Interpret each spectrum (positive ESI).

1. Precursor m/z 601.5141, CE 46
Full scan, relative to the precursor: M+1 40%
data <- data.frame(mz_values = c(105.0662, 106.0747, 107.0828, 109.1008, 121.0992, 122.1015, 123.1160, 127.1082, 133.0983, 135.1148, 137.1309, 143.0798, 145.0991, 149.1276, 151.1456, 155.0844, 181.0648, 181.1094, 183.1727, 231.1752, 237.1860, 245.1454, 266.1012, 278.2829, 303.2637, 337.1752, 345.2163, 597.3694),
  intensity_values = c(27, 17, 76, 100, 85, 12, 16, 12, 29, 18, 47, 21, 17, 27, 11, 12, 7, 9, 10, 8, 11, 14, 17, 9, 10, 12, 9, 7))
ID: Tentative composition C39H69O4+. RT = 17.7 min.
Annotated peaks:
  109.1008 = C8H13+
  121.0992 = C9H13+
  123.1160 = C9H15+
  135.1148 = C10H15+
  137.1309 = C10H17+
  145.0991 = C11H13+
  155.0844 = C12H11+
  183.1727 = C12H23O+

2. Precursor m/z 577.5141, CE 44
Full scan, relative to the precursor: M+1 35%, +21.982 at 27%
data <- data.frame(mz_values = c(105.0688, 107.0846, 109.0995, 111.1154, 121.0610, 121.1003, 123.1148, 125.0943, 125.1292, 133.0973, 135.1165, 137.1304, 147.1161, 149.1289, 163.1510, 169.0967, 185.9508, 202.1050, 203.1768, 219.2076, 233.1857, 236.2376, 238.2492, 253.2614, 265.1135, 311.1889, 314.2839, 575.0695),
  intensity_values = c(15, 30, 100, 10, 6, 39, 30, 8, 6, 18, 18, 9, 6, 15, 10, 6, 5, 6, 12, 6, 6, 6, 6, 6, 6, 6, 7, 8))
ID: Tentative composition C37H69O4+. RT = 17.6 min.
Annotated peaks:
  105.0688 = C8H9+
  107.0846 = C8H11+
  109.0995 = C8H13+
  111.1154 = C8H15+
  121.1003 = C9H13+
  125.0943 = C8H13O+
  135.1165 = C10H15+
  137.1304 = C10H17+
  147.1161 = C11H15+
  203.1768 = C15H23+

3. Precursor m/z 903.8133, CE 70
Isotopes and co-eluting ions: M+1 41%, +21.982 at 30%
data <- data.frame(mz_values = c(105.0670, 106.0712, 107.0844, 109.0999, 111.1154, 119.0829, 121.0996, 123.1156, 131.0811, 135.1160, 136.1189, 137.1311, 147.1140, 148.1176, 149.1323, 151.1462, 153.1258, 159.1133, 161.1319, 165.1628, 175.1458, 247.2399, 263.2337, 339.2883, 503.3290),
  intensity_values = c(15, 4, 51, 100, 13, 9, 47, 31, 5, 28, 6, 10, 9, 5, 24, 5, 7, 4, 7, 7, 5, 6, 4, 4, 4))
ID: Tentative composition C57H108NO6+. RT = 17.7 min

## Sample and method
Organism: Homo sapiens
Instrument: Agilent 6550 QTOF
Sample metadata: method: HILIC positive mode; material: follicular fluid; fertility status: Control; sample source: Follicular fluid
Project: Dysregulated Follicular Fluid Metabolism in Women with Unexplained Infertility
